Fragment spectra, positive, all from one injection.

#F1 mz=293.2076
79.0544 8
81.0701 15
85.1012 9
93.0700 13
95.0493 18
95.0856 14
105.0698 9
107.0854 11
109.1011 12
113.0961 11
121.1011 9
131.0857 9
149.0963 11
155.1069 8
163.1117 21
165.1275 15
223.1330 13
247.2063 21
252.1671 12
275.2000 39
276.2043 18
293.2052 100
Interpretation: By mass alone: 155.1069 C9H15O2+, 113.0961 C7H13O+, 109.1011 C8H13+, 95.0856 C7H11+, 93.0700 C7H9+, 85.1012 C6H13+, 81.0701 C6H9+, 79.0544 C6H7+. No formula scored well. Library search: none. Elutes at 4.9 min.

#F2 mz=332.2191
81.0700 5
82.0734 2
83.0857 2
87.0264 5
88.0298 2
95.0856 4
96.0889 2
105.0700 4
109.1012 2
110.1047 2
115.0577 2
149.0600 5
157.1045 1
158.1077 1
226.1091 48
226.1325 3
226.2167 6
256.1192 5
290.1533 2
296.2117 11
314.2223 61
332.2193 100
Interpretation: Composition C18H31NNaO3+; not identified further. Another ion of the same compound would help confirm this. Much of the strong signal is not assigned to this ion. Elutes at 4.9 min.

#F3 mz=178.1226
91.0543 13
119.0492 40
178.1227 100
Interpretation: Composition C11H16NO+; not identified further. Elutes at 4.9 min.
Chance of each structure for C11H16NO [M]+: trimethyl(phenacyl)azanium, C[N+](C)(C)CC(=O)c1ccccc1: 0.28; (2-formylphenyl)methyl-trimethylazanium, C[N+](C)(C)Cc1ccccc1C=O: 0.18; [(E)-2-(4-hydroxyphenyl)ethenyl]-trimethylazanium, C[N+](C)(C)C=Cc1ccc(O)cc1: 0.13; trimethyl-(4-methylbenzoyl)azanium, Cc1ccc(C(=O)[N+](C)(C)C)cc1: 0.05; not listed: 0.36
Assigned peaks: 178.1227 C11H16NO+ (precursor); 119.0492 C8H7O+; 91.0543 C7H7+

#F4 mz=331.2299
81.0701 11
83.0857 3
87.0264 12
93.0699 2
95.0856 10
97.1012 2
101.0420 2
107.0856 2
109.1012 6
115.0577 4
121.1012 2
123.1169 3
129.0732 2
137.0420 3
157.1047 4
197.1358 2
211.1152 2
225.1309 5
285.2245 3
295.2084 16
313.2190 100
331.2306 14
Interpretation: Ion C18H35O3S+, likely [M+H]+ of C18H34O3S; structure open. Elutes at 4.9 min.
Chance of each structure for C18H34O3S [M+H]+: O=C(O)CCCCCCCC1CCC(CCCCCCO)S1 (in silico): 0.07; 8-[3-[(2R)-2-hydroxyoctyl]thiiran-2-yl]octanoic acid, CCCCCCC(O)CC1SC1CCCCCCCC(=O)O: 0.04; not listed: 0.89
Assigned peaks: 331.2306 C18H35O3S+ (precursor); 313.2190 C18H33O2S+; 295.2084 C18H31OS+; 157.1047 C9H17S+; 115.0577 C6H11S+; 109.1012 C8H13+; 95.0856 C7H11+; 87.0264 C4H7S+; 81.0701 C6H9+

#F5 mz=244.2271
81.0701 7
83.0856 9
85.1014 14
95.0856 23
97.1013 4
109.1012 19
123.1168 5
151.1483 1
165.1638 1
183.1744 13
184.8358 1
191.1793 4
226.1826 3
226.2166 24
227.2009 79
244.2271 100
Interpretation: Tentatively N-lauroylethanolamine, CCCCCCCCCCCC(=O)NCCO or a related isomer (C14H29NO2, [M+H]+). Elutes at 4.9 min.
Chance of each structure for C14H29NO2 [M+H]+: N-lauroylethanolamine, CCCCCCCCCCCC(=O)NCCO: 0.52; N-(3-hydroxypropyl)undecanamide, CCCCCCCCCCC(=O)NCCCO: 0.11; 2-aminoethyl dodecanoate, CCCCCCCCCCCC(=O)OCCN: 0.05; not listed: 0.32
Assigned peaks: 244.2271 C14H30NO2+ (precursor); 227.2009 C14H27O2+; 226.2166 C14H28NO+; 191.1793 C14H23+; 183.1744 C12H23O+; 123.1168 C9H15+; 109.1012 C8H13+; 97.1013 C7H13+; 95.0856 C7H11+; 85.1014 C6H13+; 83.0856 C6H11+; 81.0701 C6H9+

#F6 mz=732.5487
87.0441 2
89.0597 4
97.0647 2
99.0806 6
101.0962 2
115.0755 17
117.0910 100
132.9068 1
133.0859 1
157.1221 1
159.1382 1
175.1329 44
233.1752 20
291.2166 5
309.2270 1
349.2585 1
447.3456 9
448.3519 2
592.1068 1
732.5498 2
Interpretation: Likely PPG (12), CC(O)COC(C)COC(C)COC(C)COC(C)COC(C)COC(C)COC(C)COC(C)COC(C)COC(C)COC(C)CO (C36H74O13, [M+NH4]+). Elutes at 4.9 min.
Chance of each structure for C36H74O13 [M+NH4]+: PPG (12), CC(O)COC(C)COC(C)COC(C)COC(C)COC(C)COC(C)COC(C)COC(C)COC(C)COC(C)COC(C)CO: 0.89; not listed: 0.11
Assigned peaks: 732.5498 C36H78NO13+ (precursor); 291.2166 C15H31O5+; 233.1752 C12H25O4+; 175.1329 C9H19O3+; 117.0910 C6H13O2+; 115.0755 C6H11O2+; 99.0806 C6H11O+

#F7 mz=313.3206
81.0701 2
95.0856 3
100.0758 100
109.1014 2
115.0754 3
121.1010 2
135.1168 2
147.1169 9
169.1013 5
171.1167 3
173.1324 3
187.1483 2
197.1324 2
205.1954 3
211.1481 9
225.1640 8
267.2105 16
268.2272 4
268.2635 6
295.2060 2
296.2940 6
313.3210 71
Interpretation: Tentative composition C19H41N2O+. This spectrum alone may not be enough to confirm it. Elutes at 5.0 min.
Assigned peaks: 313.3210 C19H41N2O+ (precursor); 296.2940 C19H38NO+; 268.2635 C17H34NO+; 147.1169 C11H15+; 100.0758 C5H10NO+

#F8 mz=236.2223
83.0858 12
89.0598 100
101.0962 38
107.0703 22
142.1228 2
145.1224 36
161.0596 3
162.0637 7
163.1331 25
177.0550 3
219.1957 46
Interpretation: Likely 1-[2-(2-butoxyethoxy)ethoxy]butane, CCCCOCCOCCOCCCC (C12H26O3, [M+NH4]+). Elutes at 5.0 min.
Chance of each structure for C12H26O3 [M+NH4]+: 1-[2-(2-butoxyethoxy)ethoxy]butane, CCCCOCCOCCOCCCC: 0.80; not listed: 0.20
Assigned peaks: 219.1957 C12H27O3+; 163.1331 C8H19O3+ (piece *OCCOCCOCCCC); 107.0703 C4H11O3+; 101.0962 C6H13O+ (piece *CCOCCCC); 83.0858 C6H11+

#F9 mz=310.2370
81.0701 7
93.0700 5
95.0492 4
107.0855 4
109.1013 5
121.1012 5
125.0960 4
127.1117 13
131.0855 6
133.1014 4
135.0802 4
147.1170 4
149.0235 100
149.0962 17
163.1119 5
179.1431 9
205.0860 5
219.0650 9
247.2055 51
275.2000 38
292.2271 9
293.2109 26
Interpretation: Composition C18H32NO3+; not identified further. Elutes at 5.0 min.
Assigned peaks: 293.2109 C18H29O3+; 292.2271 C18H30NO2+; 275.2000 C18H27O2+; 247.2055 C17H27O+; 179.1431 C12H19O+; 163.1119 C11H15O+; 149.0962 C10H13O+; 131.0855 C10H11+; 127.1117 C8H15O+; 121.1012 C9H13+; 109.1013 C8H13+; 107.0855 C8H11+; 93.0700 C7H9+; 81.0701 C6H9+

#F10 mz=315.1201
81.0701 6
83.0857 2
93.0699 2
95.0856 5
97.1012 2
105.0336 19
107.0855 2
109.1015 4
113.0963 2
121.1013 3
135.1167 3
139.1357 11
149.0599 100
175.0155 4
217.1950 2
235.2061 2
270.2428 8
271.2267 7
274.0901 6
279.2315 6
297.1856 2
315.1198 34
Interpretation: By mass alone: 95.0856 C7H11+, 81.0701 C6H9+. No formula scored well. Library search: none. Elutes at 5.0 min.

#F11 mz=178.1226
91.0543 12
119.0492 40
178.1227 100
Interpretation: Composition C11H16NO+; not identified further. Elutes at 5.0 min.
Chance of each structure for C11H16NO [M]+: trimethyl(phenacyl)azanium, C[N+](C)(C)CC(=O)c1ccccc1: 0.28; (2-formylphenyl)methyl-trimethylazanium, C[N+](C)(C)Cc1ccccc1C=O: 0.18; [(E)-2-(4-hydroxyphenyl)ethenyl]-trimethylazanium, C[N+](C)(C)C=Cc1ccc(O)cc1: 0.13; trimethyl-(4-methylbenzoyl)azanium, Cc1ccc(C(=O)[N+](C)(C)C)cc1: 0.05; not listed: 0.36
Assigned peaks: 178.1227 C11H16NO+ (precursor); 119.0492 C8H7O+; 91.0543 C7H7+

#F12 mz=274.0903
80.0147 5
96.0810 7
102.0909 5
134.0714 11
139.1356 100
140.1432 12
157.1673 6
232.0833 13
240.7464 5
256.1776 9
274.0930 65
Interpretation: By mass alone: 134.0714 C7H8N3+, 96.0810 C6H10N+. No formula scored well. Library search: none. Elutes at 5.0 min.

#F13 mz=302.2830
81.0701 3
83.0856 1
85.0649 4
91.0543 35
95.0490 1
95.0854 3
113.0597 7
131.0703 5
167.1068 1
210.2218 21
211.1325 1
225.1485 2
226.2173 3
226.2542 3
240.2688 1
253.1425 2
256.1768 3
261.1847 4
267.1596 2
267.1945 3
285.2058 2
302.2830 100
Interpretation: Tentative composition C21H36N+. A better scan would help confirm this. Elutes at 5.0 min.
Chance of each structure for C21H36N [M]+: C=CCCCCCCCCCC[N+](C)(C)Cc1ccccc1 (in silico): 0.14; not listed: 0.86
Assigned peaks: 302.2830 C21H36N+ (precursor); 210.2218 C14H28N+; 95.0854 C7H11+; 91.0543 C7H7+; 81.0701 C6H9+

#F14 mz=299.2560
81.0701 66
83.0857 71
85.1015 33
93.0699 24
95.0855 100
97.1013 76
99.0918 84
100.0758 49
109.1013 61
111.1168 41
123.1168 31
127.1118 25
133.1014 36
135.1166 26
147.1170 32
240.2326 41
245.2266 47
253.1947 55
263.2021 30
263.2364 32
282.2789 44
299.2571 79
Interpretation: By mass alone: 99.0918 C5H11N2+, 97.1013 C7H13+, 95.0855 C7H11+, 93.0699 C7H9+, 85.1015 C6H13+, 83.0857 C6H11+, 81.0701 C6H9+. No formula scored well. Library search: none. Elutes at 5.0 min.

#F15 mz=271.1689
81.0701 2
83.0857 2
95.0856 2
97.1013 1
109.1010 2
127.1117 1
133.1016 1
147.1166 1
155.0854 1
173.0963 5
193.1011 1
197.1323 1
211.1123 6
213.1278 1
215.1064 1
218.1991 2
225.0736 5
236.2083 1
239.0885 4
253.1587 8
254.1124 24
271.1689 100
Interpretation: Composition C18H23O2+; not identified further. Elutes at 5.0 min.

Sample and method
Species: Amycolatopsis
Instrument: Q-Exactive
Study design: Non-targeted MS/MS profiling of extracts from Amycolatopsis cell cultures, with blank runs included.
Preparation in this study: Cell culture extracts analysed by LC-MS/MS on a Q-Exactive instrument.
Method: Q-Exactive LC-MS/MS
Material: cell culture extract
Title: Amycolatopsis Extracts
